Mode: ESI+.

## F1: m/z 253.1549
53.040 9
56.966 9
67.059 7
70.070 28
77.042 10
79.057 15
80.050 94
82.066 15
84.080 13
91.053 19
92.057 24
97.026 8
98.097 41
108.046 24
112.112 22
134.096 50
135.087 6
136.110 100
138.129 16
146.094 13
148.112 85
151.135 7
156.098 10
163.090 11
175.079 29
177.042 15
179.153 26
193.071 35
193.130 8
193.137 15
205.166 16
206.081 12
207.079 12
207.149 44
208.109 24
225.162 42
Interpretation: Likely formula C13H20N2O3 ([M+H]+, ion C13H21N2O3+). A better scan would help confirm this. tR 383 s.
Chance of each structure for C13H20N2O3 [M+H]+: CC(=O)NCCCCCn1c(C=O)ccc1CO 28%; something else 72%
Annotated peaks: 53.040 C4H5+; 80.050 C5H6N+; 82.066 C5H8N+; 98.097 C6H12N+; 112.112 C7H14N+; 134.096 C9H12N+; 138.129 C9H16N+; 148.112 C10H14N+; 207.149 C12H19N2O+ loss of CH2O2; 208.109 C12H16O3+•; 225.162 C12H21N2O2+ loss of CO

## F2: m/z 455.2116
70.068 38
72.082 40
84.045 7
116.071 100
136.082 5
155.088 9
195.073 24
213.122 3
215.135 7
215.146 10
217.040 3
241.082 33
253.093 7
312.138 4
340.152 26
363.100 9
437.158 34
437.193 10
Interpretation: Likely formula C20H30N4O8 ([M+H]+, ion C20H31N4O8+). Class: Carboxylic acids and derivatives. tR 381 s.
Chance of each structure for C20H32N4O9 [M+H-H2O]+: CC(C)C(NC(=O)C(CCC(=O)O)NC(=O)C(N)CCC(=O)O)C(=O)N1CCCC1C(=O)O (in silico) 18%; something else 82%
Annotated peaks: 72.082 C4H10N+; 84.045 C4H6NO+; 116.071 C5H10NO2+; 195.073 C4H11N4O5+; 241.082 C10H13N2O5+; 340.152 C15H22N3O6+

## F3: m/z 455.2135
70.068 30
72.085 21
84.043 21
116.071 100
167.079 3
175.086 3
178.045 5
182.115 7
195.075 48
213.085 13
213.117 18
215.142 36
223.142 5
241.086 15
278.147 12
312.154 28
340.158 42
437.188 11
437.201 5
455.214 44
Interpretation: Likely formula C20H30N4O8 ([M+H]+, ion C20H31N4O8+). Class: Carboxylic acids and derivatives. tR 383 s.
Chance of each structure for C20H32N4O9 [M+H-H2O]+: CC(C)C(NC(=O)C(CCC(=O)O)NC(=O)C(N)CCC(=O)O)C(=O)N1CCCC1C(=O)O (in silico) 18%; something else 82%
Annotated peaks: 116.071 C5H10NO2+; 241.086 C15H13O3+; 312.154 C14H22N3O5+; 437.201 C20H29N4O7+ loss of H2O; 455.214 C20H31N4O8+ precursor

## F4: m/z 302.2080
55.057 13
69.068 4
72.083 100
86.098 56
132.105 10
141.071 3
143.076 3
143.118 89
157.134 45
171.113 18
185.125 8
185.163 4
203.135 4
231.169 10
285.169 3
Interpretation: By mass alone: 157.134 C8H17N2O+, 86.098 C5H12N+. Commonly read as 86.098 (leucine or isoleucine immonium), though other structures fit. tR 385 s.

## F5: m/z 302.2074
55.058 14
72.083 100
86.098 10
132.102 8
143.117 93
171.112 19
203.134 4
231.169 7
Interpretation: Likely formula C14H27N3O4 ([M+H]+, ion C14H28N3O4+). tR 380 s.

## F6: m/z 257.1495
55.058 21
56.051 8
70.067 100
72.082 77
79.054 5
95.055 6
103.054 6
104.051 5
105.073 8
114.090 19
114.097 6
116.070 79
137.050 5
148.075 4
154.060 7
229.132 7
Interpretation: By mass alone: 79.054 C6H7+, 72.082 C4H10N+, 56.051 C3H6N+. tR 384 s.

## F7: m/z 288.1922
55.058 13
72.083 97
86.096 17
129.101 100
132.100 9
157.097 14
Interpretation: Ion formula probably C13H26N3O4+. This spectrum alone may not be enough to confirm it. tR 382 s.

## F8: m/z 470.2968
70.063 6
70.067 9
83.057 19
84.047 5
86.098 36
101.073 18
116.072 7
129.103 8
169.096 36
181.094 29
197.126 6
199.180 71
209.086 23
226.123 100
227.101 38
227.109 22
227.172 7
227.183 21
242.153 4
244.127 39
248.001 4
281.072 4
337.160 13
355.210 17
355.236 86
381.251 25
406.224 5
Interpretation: Likely formula C22H39N5O6 ([M+H]+, ion C22H40N5O6+). tR 382 s.
Annotated peaks: 86.098 C5H12N+; 129.103 C6H13N2O+; 169.096 C6H11N5O+•; 181.094 C4H13N4O4+; 197.126 C5H17N4O4+; 199.180 C11H23N2O+; 226.123 C15H16NO+; 227.101 C5H15N4O6+; 227.109 C15H15O2+; 244.127 C5H18N5O6+; 381.251 C19H33N4O4+ loss of C3H7NO2

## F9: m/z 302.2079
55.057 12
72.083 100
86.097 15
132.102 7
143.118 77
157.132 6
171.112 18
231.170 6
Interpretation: Likely formula C14H27N3O4 ([M+H]+, ion C14H28N3O4+). Some main peaks are unassigned, so the spectrum may be mixed. tR 382 s.

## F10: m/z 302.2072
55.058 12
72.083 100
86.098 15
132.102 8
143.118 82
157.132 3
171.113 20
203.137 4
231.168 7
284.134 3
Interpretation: Ion formula probably C14H28N3O4+. This spectrum alone may not be enough to confirm it. tR 381 s.
Annotated peaks: 86.098 C5H12N+; 132.102 C6H14NO2+; 143.118 C7H15N2O+; 171.113 C8H15N2O2+

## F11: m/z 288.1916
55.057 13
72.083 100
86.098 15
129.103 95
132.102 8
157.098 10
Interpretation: Ion formula probably C13H26N3O4+. This spectrum alone may not be enough to confirm it. tR 381 s.

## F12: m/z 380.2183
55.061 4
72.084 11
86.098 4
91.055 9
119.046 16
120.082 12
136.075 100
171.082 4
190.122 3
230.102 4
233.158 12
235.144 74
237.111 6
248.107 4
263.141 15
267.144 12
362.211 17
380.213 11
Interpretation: [M+H]+ of C19H29N3O5; a weak lead is Tyr-Val-Val, CC(C)C(NC(=O)C(NC(=O)C(N)Cc1ccc(O)cc1)C(C)C)C(=O)O or something close to it. tR 385 s.
Chance of each structure for C19H29N3O5 [M+H]+: Tyr-Val-Val, CC(C)C(NC(=O)C(NC(=O)C(N)Cc1ccc(O)cc1)C(C)C)C(=O)O 24%; something else 76%
Annotated peaks: 91.055 C7H7+; 119.046 C3H7N2O3+; 120.082 C8H10N+; 136.075 C8H10NO+; 235.144 C13H19N2O2+; 263.141 C17H17N3+•

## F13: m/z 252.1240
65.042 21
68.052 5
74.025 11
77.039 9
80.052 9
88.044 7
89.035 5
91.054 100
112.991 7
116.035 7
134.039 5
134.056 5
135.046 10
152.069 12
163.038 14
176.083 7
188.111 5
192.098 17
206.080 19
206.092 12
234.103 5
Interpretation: Tentative formulas, best first: C13H18NO4+ (42% of fragment height). Top candidate: [M+H]+ of C13H17NO4. If C13H18NO4+: main product ions: 206.080 C11H12NO3+, 163.038 C9H7O3+, 116.035 C4H6NO3+, 91.054 C7H7+, 77.039 C6H5+. tR 386 s.

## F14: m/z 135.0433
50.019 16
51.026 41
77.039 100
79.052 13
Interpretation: Likely formula C8H6O2 ([M+H]+, ion C8H7O2+). tR 382 s.
Annotated peaks: 77.039 C6H5+ loss of C2H2O2

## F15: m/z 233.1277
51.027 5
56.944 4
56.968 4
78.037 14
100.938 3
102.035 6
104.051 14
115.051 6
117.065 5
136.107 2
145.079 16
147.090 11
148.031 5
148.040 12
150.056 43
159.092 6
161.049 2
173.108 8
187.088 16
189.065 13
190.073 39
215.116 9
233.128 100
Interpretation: Ion formula probably C13H17N2O2+. tR 386 s.
Chance of each structure for C13H16N2O2 [M+H]+: Cc1nc(CC(C)C)n2cc(C(=O)O)ccc12 17%; Cc1nc(CC(C)C)n2cccc(C(=O)O)c12 4%; Cc1nc(CC(C)C)n2c(C(=O)O)cccc12 3%; something else 76%
Annotated peaks: 102.035 C7H4N+; 104.051 C7H6N+; 115.051 C4H7N2O2+; 117.065 C4H9N2O2+; 148.040 C8H6NO2+ loss of C5H11N; 150.056 C8H8NO2+ loss of C5H9N; 159.092 C10H11N2+ loss of C3H6O2; 173.108 C11H13N2+ loss of C2H4O2; 187.088 C11H11N2O+ loss of C2H6O; 189.065 C10H9N2O2+ loss of C3H8; 190.073 C10H10N2O2+•; 233.128 C13H17N2O2+ precursor

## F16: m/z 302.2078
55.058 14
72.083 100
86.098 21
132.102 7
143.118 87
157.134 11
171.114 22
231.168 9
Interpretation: Likely formula C14H27N3O4 ([M+H]+, ion C14H28N3O4+). tR 383 s.
Chance of each structure for C14H27N3O4 [M+H]+: Ala-Val-Ile, CCC(C)C(NC(=O)C(NC(=O)C(C)N)C(C)C)C(=O)O 11%; Ala-Val-Leu, CC(C)CC(NC(=O)C(NC(=O)C(C)N)C(C)C)C(=O)O 11%; something else 78%
Annotated peaks: 86.098 C5H12N+; 132.102 C6H14NO2+; 143.118 C7H15N2O+; 157.134 C8H17N2O+; 171.114 C8H15N2O2+

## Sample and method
Source given for the study: vinegar
Acquired on: Agilent 5977B,  TripleTOF5600
Run details: material: commercial vinegar
Study: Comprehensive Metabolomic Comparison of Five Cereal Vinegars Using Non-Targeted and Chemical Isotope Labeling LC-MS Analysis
Tags: GC-MS, LC-MS
Accession: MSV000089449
